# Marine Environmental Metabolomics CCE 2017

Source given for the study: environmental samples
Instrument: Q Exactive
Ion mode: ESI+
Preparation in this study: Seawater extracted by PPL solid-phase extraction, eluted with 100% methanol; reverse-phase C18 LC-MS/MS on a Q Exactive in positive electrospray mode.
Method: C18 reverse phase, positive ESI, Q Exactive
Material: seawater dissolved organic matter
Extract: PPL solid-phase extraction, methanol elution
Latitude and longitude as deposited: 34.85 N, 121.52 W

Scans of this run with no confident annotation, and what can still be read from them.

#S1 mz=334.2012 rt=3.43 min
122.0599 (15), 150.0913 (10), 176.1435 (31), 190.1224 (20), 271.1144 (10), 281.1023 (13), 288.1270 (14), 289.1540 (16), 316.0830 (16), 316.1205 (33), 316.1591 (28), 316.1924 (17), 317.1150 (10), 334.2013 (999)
Low-mass fragments fit 150.0913 C9H12NO+, 122.0599 C7H8NO+.

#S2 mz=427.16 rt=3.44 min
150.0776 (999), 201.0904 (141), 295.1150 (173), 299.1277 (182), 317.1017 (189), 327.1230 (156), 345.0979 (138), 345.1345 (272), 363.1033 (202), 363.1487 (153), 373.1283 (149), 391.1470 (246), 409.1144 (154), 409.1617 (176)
Low-mass fragments fit 150.0776 C6H8N5+.

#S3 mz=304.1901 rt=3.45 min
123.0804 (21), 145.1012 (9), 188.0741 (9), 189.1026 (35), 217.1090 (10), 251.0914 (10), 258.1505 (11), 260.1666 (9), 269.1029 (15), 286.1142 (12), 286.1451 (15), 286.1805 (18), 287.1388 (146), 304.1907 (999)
Low-mass fragments fit 123.0804 C8H11O+.
